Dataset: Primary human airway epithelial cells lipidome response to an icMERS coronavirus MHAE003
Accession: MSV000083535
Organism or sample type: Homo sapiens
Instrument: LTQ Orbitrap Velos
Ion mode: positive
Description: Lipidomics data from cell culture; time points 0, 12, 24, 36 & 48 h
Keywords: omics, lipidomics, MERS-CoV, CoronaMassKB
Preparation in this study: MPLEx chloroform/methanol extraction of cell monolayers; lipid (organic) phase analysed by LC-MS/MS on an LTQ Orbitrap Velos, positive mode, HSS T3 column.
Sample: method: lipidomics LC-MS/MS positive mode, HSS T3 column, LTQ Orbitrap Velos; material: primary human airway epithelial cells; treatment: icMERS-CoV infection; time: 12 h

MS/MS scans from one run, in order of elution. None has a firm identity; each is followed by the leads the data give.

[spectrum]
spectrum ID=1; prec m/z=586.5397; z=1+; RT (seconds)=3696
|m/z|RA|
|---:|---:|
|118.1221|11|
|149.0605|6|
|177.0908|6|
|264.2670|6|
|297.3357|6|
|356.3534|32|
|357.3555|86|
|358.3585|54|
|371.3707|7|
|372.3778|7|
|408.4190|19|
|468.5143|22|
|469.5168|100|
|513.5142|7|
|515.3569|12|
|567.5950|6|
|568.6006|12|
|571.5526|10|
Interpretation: Tentative composition C35H72NO5+.

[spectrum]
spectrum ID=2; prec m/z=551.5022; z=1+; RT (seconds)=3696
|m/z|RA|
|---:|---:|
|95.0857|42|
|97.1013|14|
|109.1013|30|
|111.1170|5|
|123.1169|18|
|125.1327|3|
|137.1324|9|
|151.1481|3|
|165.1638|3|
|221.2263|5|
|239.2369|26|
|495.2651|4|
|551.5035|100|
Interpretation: Composition C35H67O4+; not identified further. Likely class: Glycerolipids. Confidence 1.00.
Peak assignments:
- 95.0857 C7H11+
- 97.1013 C7H13+
- 109.1013 C8H13+
- 111.1170 C8H15+
- 123.1169 C9H15+
- 125.1327 C9H17+
- 137.1324 C10H17+
- 151.1481 C11H19+
- 165.1638 C12H21+
- 221.2263 C16H29+
- 239.2369 C16H31O+
- 551.5035 C35H67O4+ (precursor)

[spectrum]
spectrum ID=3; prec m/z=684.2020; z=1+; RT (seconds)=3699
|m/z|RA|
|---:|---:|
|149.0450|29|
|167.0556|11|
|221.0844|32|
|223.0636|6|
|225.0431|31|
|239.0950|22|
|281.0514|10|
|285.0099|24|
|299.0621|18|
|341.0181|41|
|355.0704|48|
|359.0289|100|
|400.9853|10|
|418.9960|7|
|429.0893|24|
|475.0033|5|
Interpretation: Reads as siloxane background ion. Confidence 0.95.

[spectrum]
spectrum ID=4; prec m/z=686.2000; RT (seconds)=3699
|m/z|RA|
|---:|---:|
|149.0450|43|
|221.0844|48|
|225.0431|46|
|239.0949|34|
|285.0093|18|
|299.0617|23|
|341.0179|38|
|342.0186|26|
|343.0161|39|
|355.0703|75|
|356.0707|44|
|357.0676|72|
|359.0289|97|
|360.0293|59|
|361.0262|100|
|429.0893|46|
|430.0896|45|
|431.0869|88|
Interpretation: Reads as siloxane background ion. Confidence 0.95.

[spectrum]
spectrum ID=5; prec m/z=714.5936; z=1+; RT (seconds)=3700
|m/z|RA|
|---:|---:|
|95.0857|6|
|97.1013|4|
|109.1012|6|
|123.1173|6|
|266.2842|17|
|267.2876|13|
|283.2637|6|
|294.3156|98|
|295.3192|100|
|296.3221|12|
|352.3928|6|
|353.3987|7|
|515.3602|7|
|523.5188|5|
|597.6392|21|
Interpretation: Small ions: 123.1173 C9H15+, 109.1012 C8H13+, 95.0857 C7H11+. Formula: undetermined. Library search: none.

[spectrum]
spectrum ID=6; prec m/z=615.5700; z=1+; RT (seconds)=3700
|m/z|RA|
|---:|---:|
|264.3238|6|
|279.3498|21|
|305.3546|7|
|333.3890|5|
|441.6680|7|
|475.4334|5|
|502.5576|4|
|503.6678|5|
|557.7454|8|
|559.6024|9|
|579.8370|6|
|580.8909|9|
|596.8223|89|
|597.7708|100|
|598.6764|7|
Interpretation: Reads as inorganic or metal-containing ion. Confidence 0.65.

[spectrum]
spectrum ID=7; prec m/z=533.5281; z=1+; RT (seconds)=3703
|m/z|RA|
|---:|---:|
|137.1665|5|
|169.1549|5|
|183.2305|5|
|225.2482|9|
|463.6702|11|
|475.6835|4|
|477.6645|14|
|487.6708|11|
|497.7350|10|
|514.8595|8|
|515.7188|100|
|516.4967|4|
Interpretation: Composition C36H69O2+; not identified further. This scan alone may not settle the call. Some main peaks are unassigned, so the spectrum may be mixed.

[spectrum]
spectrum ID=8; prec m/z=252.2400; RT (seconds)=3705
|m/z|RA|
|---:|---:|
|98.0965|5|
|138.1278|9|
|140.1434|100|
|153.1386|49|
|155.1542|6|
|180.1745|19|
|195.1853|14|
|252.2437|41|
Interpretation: Ion C15H30N3+, likely [M+H]+ of C15H29N3; structure open. Confidence 0.76.
Peak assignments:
- 98.0965 C6H12N+
- 138.1278 C9H16N+
- 140.1434 C9H18N+
- 153.1386 C9H17N2+ (loss of C6H13N)
- 155.1542 C9H19N2+ (loss of C6H11N)
- 180.1745 C12H22N+ (loss of C3H8N2)
- 195.1853 C12H23N2+ (loss of C3H7N)
- 252.2437 C15H30N3+ (precursor)

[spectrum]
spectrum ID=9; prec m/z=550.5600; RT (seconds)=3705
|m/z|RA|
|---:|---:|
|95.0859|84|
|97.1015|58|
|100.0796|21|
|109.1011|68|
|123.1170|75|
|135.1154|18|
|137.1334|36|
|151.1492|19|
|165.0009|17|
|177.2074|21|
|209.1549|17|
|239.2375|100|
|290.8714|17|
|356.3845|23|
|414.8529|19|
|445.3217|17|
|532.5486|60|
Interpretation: Neutral losses: H2O to 532.5486. Small ions: 151.1492 C11H19+, 137.1334 C10H17+, 123.1170 C9H15+, 109.1011 C8H13+, 97.1015 C7H13+, 95.0859 C7H11+. Formula: undetermined. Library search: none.

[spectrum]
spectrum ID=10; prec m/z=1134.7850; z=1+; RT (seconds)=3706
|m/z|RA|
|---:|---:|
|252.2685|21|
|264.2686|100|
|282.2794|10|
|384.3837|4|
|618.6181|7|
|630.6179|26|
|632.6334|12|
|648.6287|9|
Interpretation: [M+H]+ of C60H111NO18; a weak lead is iGb3Cer d18:1/24:1, CCCCCCCCC=CCCCCCCCCCCCCCC(=O)NC(COC1OC(CO)C(OC2OC(CO)C(O)C(OC3OC(CO)C(O)C(O)C3O)C2O)C(O)C1O)C(O)C=CCCCCCCCCCCCCC or something close to it. Confidence 0.53.
Peak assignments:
- 252.2685 C17H34N+
- 264.2686 C18H34N+
- 282.2794 C18H36NO+
- 384.3837 C24H50NO2+
- 630.6179 C42H80NO2+
- 632.6334 C42H82NO2+
- 648.6287 C42H82NO3+
Candidates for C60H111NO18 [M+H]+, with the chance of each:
- CCCCCCCCC=CCCCCCCCCCCCCCC(=O)NC(COC1OC(CO)C(OC2OC(CO)C(OC3OC(CO)C(O)C(O)C3O)C(O)C2O)C(O)C1O)C(O)C=CCCCCCCCCCCCCC, p=30%
- iGb3Cer d18:1/24:1, CCCCCCCCC=CCCCCCCCCCCCCCC(=O)NC(COC1OC(CO)C(OC2OC(CO)C(O)C(OC3OC(CO)C(O)C(O)C3O)C2O)C(O)C1O)C(O)C=CCCCCCCCCCCCCC, p=22%
- not listed, p=48%

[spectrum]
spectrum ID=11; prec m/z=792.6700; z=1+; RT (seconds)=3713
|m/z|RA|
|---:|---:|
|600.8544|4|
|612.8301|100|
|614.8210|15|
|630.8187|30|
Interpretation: Composition C48H90NO7+; not identified further. This scan alone may not settle the call. Some main peaks are unassigned, so the spectrum may be mixed.

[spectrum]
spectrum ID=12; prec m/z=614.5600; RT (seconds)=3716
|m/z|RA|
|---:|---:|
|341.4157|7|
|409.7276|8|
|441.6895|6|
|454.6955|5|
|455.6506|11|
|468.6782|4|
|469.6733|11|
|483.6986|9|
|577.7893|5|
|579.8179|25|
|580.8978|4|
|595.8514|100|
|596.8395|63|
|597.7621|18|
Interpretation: Reads as inorganic or metal-containing ion. Confidence 0.65.

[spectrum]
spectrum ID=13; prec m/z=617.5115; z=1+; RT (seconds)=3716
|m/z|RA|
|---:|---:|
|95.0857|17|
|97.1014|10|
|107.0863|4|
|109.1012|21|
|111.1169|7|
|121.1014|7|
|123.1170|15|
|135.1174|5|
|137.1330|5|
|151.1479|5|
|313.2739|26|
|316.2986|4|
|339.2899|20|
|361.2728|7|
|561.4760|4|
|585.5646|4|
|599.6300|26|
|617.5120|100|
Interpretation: Composition C37H70NaO5+; not identified further. Confidence 1.00.
Peak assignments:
- 95.0857 C7H11+
- 97.1014 C7H13+
- 107.0863 C8H11+
- 109.1012 C8H13+
- 111.1169 C8H15+
- 121.1014 C9H13+
- 123.1170 C9H15+
- 135.1174 C10H15+
- 137.1330 C10H17+
- 151.1479 C11H19+
- 313.2739 C19H37O3+
- 339.2899 C21H39O3+
- 361.2728 C21H38NaO3+
- 617.5120 C37H70NaO5+ (precursor)

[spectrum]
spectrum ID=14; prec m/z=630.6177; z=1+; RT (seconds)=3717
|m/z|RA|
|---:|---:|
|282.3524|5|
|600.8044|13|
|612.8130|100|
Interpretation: Composition C42H80NO2+; not identified further. This scan alone may not settle the call. Some main peaks are unassigned, so the spectrum may be mixed.

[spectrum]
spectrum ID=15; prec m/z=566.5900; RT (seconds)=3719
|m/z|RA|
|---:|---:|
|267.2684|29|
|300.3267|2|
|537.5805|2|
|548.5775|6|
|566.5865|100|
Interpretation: Tentative composition C37H76NO2+. This scan alone may not settle the call. Confidence 0.56.
Peak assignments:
- 267.2684 C18H35O+
- 300.3267 C19H42NO+
- 548.5775 C37H74NO+ (loss of H2O)
- 566.5865 C37H76NO2+ (precursor)

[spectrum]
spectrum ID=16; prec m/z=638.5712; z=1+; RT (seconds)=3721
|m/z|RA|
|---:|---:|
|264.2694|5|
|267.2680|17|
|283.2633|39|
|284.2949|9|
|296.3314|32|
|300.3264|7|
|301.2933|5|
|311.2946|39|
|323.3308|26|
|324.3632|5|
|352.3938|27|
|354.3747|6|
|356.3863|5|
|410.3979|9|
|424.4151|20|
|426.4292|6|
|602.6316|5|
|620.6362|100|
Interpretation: Composition C39H76NO5+; not identified further. Confidence 0.94.
Peak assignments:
- 264.2694 C18H34N+
- 267.2680 C18H35O+
- 283.2633 C18H35O2+
- 284.2949 C18H38NO+
- 296.3314 C20H42N+
- 300.3264 C19H42NO+
- 311.2946 C20H39O2+
- 323.3308 C22H43O+
- 324.3632 C22H46N+
- 352.3938 C24H50N+
- 354.3747 C23H48NO+
- 410.3979 C26H52NO2+
- 424.4151 C27H54NO2+
- 426.4292 C27H56NO2+

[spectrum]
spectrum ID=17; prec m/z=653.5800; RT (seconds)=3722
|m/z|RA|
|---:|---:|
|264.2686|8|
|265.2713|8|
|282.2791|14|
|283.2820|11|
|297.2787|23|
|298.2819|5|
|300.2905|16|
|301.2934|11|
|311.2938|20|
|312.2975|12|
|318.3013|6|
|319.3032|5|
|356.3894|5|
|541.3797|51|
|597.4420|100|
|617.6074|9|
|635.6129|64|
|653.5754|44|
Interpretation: Reads as inorganic or metal-containing ion. This scan alone may not settle the call. Confidence 0.78.

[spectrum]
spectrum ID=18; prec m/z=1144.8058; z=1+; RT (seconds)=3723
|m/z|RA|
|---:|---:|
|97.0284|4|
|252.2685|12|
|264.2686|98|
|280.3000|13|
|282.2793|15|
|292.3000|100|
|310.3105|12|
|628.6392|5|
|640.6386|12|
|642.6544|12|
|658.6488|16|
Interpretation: Tentative composition C62H114NO17+. Confidence 0.76.
Peak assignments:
- 97.0284 C5H5O2+
- 252.2685 C17H34N+
- 264.2686 C18H34N+
- 280.3000 C19H38N+
- 282.2793 C18H36NO+
- 292.3000 C20H38N+
- 310.3105 C20H40NO+
- 640.6386 C44H82NO+
- 642.6544 C44H84NO+
- 658.6488 C44H84NO2+

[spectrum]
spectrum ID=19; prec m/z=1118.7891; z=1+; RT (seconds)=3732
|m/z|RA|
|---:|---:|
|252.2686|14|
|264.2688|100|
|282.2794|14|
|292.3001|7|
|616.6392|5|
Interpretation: [M+H-H2O]+ of C60H113NO18; a weak lead is CCCCCCCCCCCCCC=CC(O)C(COC1OC(CO)C(OC2OC(CO)C(OC3OC(CO)C(O)C(O)C3O)C(O)C2O)C(O)C1O)NC(=O)CCCCCCCCCCCCCCCCCCCCCCC or something close to it. Likely class: Sphingolipids. Confidence 0.53.
Peak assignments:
- 252.2686 C17H34N+
- 264.2688 C18H34N+
- 282.2794 C18H36NO+
- 292.3001 C20H38N+
- 616.6392 C42H82NO+
Candidates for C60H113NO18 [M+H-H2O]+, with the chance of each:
- CCCCCCCCCCCCCC=CC(O)C(COC1OC(CO)C(OC2OC(CO)C(OC3OC(CO)C(O)C(O)C3O)C(O)C2O)C(O)C1O)NC(=O)CCCCCCCCCCCCCCCCCCCCCCC, p=25%
- CCCCCCCCCCCCCC=CC(O)C(COC1OC(CO)C(O)C(OC2OC(CO)C(O)C(O)C2O)C1OC1OC(CO)C(O)C(O)C1O)NC(=O)CCCCCCCCCCCCCCCCCCCCCCC, p=7%
- CCCCCCCCCCCCCC=CC(O)C(COC1OC(COC2OC(CO)C(OC3OC(CO)C(O)C(O)C3O)C(O)C2O)C(O)C(O)C1O)NC(=O)CCCCCCCCCCCCCCCCCCCCCCC, p=6%
- iGb3Cer d18:1/24:0, CCCCCCCCCCCCCC=CC(O)C(COC1OC(CO)C(OC2OC(CO)C(O)C(OC3OC(CO)C(O)C(O)C3O)C2O)C(O)C1O)NC(=O)CCCCCCCCCCCCCCCCCCCCCCC, p=6%
- not listed, p=56%

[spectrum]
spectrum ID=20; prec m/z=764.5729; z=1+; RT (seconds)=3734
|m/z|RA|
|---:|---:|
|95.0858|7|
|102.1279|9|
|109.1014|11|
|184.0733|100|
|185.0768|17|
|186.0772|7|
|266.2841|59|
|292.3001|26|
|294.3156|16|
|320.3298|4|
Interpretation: Small ions: 109.1014 C8H13+, 102.1279 C6H16N+, 95.0858 C7H11+. Formula: undetermined. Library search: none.

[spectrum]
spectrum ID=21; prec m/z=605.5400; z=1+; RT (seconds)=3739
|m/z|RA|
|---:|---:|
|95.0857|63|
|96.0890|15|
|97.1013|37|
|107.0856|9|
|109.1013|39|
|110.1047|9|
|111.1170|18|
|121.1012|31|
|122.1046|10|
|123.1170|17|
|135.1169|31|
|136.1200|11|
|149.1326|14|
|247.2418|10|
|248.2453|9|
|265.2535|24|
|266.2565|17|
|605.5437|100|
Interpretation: Tentative composition C39H71O4+. The selected precursor is its M+2 isotope peak. Confidence 0.51.

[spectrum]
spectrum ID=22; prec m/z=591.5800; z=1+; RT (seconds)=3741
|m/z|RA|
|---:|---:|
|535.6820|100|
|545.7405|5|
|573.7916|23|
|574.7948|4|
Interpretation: Reads as inorganic or metal-containing ion. Confidence 0.65.

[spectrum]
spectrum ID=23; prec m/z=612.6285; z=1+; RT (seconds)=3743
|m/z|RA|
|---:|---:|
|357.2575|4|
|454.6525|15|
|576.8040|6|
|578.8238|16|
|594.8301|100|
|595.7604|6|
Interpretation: Reads as inorganic or metal-containing ion. Confidence 0.65.

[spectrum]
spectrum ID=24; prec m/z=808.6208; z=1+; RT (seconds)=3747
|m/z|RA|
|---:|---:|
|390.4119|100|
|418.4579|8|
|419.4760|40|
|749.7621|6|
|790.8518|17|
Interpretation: Tentative composition C47H87NO7P+. This scan alone may not settle the call. Confidence 0.82.
Peak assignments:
- 390.4119 C27H52N+

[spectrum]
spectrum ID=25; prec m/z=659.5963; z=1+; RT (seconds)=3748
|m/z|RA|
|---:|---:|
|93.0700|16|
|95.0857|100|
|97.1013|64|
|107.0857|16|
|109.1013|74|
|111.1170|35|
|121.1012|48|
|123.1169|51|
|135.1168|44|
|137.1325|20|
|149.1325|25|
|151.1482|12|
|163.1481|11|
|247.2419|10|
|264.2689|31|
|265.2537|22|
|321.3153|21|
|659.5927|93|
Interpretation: Candidate ion formulas, none certain: C43H79O4+ (95% of fragment height). Top candidate: [M+H]+ of C43H78O4. If C43H79O4+: fragment formulas: 321.3153 C22H41O+, 265.2537 C18H33O+, 247.2419 C18H31+, 163.1481 C12H19+, 151.1482 C11H19+, 149.1325 C11H17+, 137.1325 C10H17+, 135.1168 C10H15+, 123.1169 C9H15+, 121.1012 C9H13+, 111.1170 C8H15+, 109.1013 C8H13+, 107.0857 C8H11+, 97.1013 C7H13+, 95.0857 C7H11+, 93.0700 C7H9+. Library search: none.
